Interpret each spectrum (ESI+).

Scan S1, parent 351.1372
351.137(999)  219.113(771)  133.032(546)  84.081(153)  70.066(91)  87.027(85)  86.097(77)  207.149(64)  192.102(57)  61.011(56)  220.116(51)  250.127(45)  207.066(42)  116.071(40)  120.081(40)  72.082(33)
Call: Tentative formulas, best first: C17H23N2O4S+ (100% of fragment height). If right, neutral C17H22N2O4S, [M+H]+. Under C17H23N2O4S+: main product ions: 250.127 C14H20NOS+, 219.113 C12H15N2O2+, 207.149 C12H19N2O+, 207.066 C11H11O4+, 192.102 C11H14NO2+, 133.032 C5H9O2S+, 120.081 C8H10N+, 116.071 C5H10NO2+, 87.027 C4H7S+, 86.097 C5H12N+, 84.081 C5H10N+, 72.082 C4H10N+, 70.066 C4H8N+, 61.011 C2H5S+. It comes off at 157 s.

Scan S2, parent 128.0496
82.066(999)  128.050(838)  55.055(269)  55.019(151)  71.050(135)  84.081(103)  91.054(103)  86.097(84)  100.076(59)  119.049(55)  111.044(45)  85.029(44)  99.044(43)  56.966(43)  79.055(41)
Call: Best ion formula, uncertain: C9H6N+. Another ion of the same compound would help confirm this. It comes off at 157 s.

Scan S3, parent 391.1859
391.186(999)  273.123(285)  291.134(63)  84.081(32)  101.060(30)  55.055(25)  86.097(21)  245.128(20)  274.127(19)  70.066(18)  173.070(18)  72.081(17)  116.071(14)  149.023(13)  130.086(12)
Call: By mass alone: 101.060 C5H9O2+, 86.097 C5H12N+, 84.081 C5H10N+, 72.081 C4H10N+, 70.066 C4H8N+, 55.055 C4H7+. Tentative formulas, best first: C20H27N2O6+ (82% of fragment height). It comes off at 158 s.

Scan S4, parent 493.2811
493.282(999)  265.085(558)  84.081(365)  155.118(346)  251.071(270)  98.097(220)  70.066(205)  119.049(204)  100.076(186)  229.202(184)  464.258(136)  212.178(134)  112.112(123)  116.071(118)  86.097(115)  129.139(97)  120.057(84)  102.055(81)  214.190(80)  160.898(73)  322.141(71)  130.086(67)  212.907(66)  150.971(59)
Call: [M+H]+ of C28H36N4O4; a weak lead is O=C1C2c3cc(ccc3OC2c2ccc(O)cc2)C2CC(O)=NCCCN1CCCCNCCCN2 or something close to it. Estimated probability 0.51. It comes off at 158 s.
Peak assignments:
  493.282 precursor
  251.071 C16H11O3+
  229.202 C11H25N4O+
  155.118 C8H15N2O+
  130.086 C6H12NO2+
  129.139 C7H17N2+
  120.057 C8H8O+•
  119.049 C8H7O+
  116.071 C5H10NO2+
  112.112 C7H14N+
  102.055 C4H8NO2+
  100.076 C5H10NO+
  98.097 C6H12N+
  86.097 C5H12N+
  84.081 C5H10N+
  70.066 C4H8N+
Chance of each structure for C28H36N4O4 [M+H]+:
  O=C1C2c3cc(ccc3OC2c2ccc(O)cc2)C2CC(O)=NCCCN1CCCCNCCCN2 37%
  O=C1CC2NCCCNCCCCN(CCCN1)C(=O)C=Cc1ccc(O)c(c1)Oc1ccc2cc1 6%
  O=C1CC2NCCCCNCCCN(CCCN1)C(=O)C1c3cc2ccc3OC1c1ccc(O)cc1 4%
  O=C1CC2NCCCNCCCCN(CCCN1)C(=O)C1c3c(cccc32)OC1c1ccc(O)cc1 4%
  something else 49%

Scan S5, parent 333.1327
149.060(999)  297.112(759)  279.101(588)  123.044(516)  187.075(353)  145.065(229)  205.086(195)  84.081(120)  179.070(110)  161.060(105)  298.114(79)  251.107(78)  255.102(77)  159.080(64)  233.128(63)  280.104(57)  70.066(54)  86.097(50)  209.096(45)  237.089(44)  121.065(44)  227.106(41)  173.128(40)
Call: Neutral losses: 2 H2O to 297.112, 3 H2O to 279.101, C6H10O4 to 187.075. By mass alone: 123.044 C7H7O2+, 86.097 C5H12N+, 84.081 C5H10N+, 70.066 C4H8N+. It comes off at 160 s.

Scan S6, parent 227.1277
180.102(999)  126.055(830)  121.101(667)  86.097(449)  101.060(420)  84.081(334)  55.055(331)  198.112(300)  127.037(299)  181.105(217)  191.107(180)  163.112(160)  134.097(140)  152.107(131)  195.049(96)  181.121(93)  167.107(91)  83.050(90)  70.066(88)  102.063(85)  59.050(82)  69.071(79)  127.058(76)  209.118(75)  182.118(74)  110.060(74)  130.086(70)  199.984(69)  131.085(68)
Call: Neutral losses: 2 H2O to 191.107, CH2O2 + H2O to 163.112. By mass alone: 152.107 C9H14NO+, 134.097 C9H12N+, 121.101 C9H13+, 101.060 C5H9O2+, 86.097 C5H12N+, 84.081 C5H10N+, 83.050 C5H7O+, 70.066 C4H8N+, 69.071 C5H9+, 59.050 C3H7O+, 55.055 C4H7+. Commonly read as 86.097 (leucine or isoleucine immonium), 84.081 (lysine or pipecolate immonium), though other structures fit. It comes off at 160 s.

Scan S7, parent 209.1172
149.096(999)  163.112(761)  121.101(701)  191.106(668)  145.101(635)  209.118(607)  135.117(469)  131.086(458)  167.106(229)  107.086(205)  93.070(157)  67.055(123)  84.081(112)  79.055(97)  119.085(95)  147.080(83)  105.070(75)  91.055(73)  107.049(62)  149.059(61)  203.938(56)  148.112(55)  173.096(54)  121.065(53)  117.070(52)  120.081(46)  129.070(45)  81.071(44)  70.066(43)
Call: Neutral losses: H2O to 191.106, CH2O2 to 163.112, C2H4O2 to 149.096, CH2O2 + H2O to 145.101. By mass alone: 148.112 C10H14N+, 145.101 C11H13+, 135.117 C10H15+, 131.086 C10H11+, 121.101 C9H13+, 121.065 C8H9O+, 119.085 C9H11+, 117.070 C9H9+, 107.086 C8H11+, 107.049 C7H7O+, 105.070 C8H9+, 93.070 C7H9+, 91.055 C7H7+, 84.081 C5H10N+, 79.055 C6H7+, 67.055 C5H7+. It comes off at 160 s.

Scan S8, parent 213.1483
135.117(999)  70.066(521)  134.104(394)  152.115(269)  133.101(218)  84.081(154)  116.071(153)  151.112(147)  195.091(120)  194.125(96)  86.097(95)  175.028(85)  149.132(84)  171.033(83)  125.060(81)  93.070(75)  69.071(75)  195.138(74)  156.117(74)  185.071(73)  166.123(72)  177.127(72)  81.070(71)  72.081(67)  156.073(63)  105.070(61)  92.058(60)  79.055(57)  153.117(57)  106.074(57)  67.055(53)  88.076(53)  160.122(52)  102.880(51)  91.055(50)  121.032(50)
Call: By mass alone: 166.123 C10H16NO+, 151.112 C10H15O+, 149.132 C11H17+, 135.117 C10H15+, 125.060 C7H9O2+, 93.070 C7H9+, 81.070 C6H9+, 79.055 C6H7+, 69.071 C5H9+, 67.055 C5H7+. It comes off at 161 s.

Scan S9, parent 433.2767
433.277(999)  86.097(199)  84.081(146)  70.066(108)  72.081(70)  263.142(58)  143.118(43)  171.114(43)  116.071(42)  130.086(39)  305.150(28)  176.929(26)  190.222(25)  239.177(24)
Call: By mass alone: 116.071 C5H10NO2+, 86.097 C5H12N+, 84.081 C5H10N+, 72.081 C4H10N+, 70.066 C4H8N+. Commonly read as 86.097 (leucine or isoleucine immonium), 84.081 (lysine or pipecolate immonium), 70.066 (proline immonium), though other structures fit. It comes off at 162 s.

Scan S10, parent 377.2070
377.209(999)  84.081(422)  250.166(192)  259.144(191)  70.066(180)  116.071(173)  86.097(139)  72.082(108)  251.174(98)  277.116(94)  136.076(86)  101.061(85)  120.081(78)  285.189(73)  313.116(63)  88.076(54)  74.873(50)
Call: Best ion formula, uncertain: C20H29N2O5+. Another ion of the same compound would help confirm this. Estimated probability 0.66. It comes off at 162 s.
Peak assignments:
  377.209 precursor
  259.144 C15H19N2O2+
  250.166 C11H24NO5+
  136.076 C8H10NO+
  120.081 C8H10N+
  116.071 C5H10NO2+
  101.061 C5H9O2+
  88.076 C4H10NO+
  86.097 C5H12N+
  84.081 C5H10N+
  72.082 C4H10N+
  70.066 C4H8N+

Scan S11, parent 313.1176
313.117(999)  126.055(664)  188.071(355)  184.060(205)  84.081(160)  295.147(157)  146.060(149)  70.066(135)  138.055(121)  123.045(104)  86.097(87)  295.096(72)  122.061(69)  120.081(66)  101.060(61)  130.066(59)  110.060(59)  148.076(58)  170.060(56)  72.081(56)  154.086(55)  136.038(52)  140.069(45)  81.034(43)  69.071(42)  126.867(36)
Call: Tentative formulas, best first: C17H17N2O4+ (90% of fragment height). If right, neutral C17H16N2O4, [M+H]+. Under C17H17N2O4+: fragments: 188.071 C11H10NO2+, 184.060 C8H10NO4+, 170.060 C11H8NO+, 154.086 C8H12NO2+, 148.076 C9H10NO+, 146.060 C9H8NO+, 138.055 C7H8NO2+, 130.066 C9H8N+, 126.055 C6H8NO2+, 123.045 C7H7O2+, 122.061 C7H8NO+, 120.081 C8H10N+, 110.060 C6H8NO+, 101.060 C5H9O2+, 84.081 C5H10N+, 81.034 C5H5O+, 72.081 C4H10N+, 70.066 C4H8N+, 69.071 C5H9+. It comes off at 163 s.

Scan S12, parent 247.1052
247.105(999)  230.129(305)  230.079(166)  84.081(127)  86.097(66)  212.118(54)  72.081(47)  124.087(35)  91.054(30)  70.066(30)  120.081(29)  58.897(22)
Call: C11H16N2NaO3+; most likely C11H16N2O3 as [M+Na]+. No structure assigned. Another ion of the same compound would help confirm this. Estimated probability 0.79. It comes off at 163 s.
Peak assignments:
  247.105 precursor
  230.079 C11H13NNaO3+
  120.081 C8H10N+
  91.054 C7H7+
  86.097 C5H12N+
  84.081 C5H10N+
  72.081 C4H10N+
  70.066 C4H8N+

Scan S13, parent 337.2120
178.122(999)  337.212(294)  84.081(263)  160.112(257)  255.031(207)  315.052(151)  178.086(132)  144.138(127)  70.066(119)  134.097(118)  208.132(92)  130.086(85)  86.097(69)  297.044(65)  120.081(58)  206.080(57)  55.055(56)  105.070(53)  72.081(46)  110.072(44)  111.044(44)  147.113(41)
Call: C18H29N2O4+; most likely C18H28N2O4 as [M+H]+. No structure assigned. Estimated probability 0.76. It comes off at 164 s.
Peak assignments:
  337.212 precursor
  178.122 C11H16NO+
  178.086 C10H12NO2+
  160.112 C11H14N+
  147.113 C6H15N2O2+
  144.138 C8H18NO+
  134.097 C9H12N+
  130.086 C6H12NO2+
  120.081 C8H10N+
  111.044 C6H7O2+
  105.070 C8H9+
  86.097 C5H12N+
  84.081 C5H10N+
  72.081 C4H10N+
  70.066 C4H8N+
  55.055 C4H7+

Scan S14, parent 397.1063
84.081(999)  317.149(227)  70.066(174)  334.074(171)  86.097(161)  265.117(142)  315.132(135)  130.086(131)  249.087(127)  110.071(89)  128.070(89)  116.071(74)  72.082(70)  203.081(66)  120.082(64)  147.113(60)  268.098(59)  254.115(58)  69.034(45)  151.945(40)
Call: Tentative formulas, best first: C17H21N2O7S+ (90% of fragment height). If right, neutral C17H20N2O7S, [M+H]+. Under C17H21N2O7S+: main product ions: 334.074 C16H16NO5S+, 317.149 C17H21N2O4+, 268.098 C16H14NO3+, 249.087 C12H13N2O4+, 203.081 C11H11N2O2+, 147.113 C6H15N2O2+, 130.086 C6H12NO2+, 128.070 C6H10NO2+, 120.082 C8H10N+, 116.071 C5H10NO2+, 86.097 C5H12N+, 84.081 C5H10N+, 72.082 C4H10N+, 70.066 C4H8N+, 69.034 C4H5O+. It comes off at 164 s.

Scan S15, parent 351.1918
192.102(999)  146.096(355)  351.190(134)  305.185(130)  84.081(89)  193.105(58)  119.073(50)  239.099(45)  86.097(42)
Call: C18H27N2O5+; most likely C18H26N2O5 as [M+H]+. No structure assigned. Estimated probability 0.85. It comes off at 164 s.
Peak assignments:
  351.190 precursor
  305.185 C17H25N2O3+
  192.102 C11H14NO2+
  146.096 C10H12N+
  86.097 C5H12N+
  84.081 C5H10N+
Chance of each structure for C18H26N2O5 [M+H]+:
  CC(C)CC(NC(=O)C(C)NC(Cc1ccccc1)C(=O)O)C(=O)O (in silico) 9%
  CCC(C)C(NC(=O)C(C)NC(Cc1ccccc1)C(=O)O)C(=O)O (in silico) 3%
  something else 88%

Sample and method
Organism: Rattus norvegicus
MS platform: Q Exactive
Preparation in this study: Feces extracted in 50% methanol with bead homogenization, lyophilized, resuspended in 50% MeOH with sulfadimethoxine. Plasma extracted in 80% methanol. Vanquish UHPLC, Kinetex C18 column, Q Exactive, positive mode.
Material: feces
Extract: methanol-water methanol-water (1:1)
Treatment: prebiotic diet (GOS and polydextrose)
Method: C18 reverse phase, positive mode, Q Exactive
Latitude and longitude as deposited: 42.06 N, 87.67 W
Time: time point 1
Strain: Sprague Dawley
Project: ONR Primary - Stool and Plasma
MassIVE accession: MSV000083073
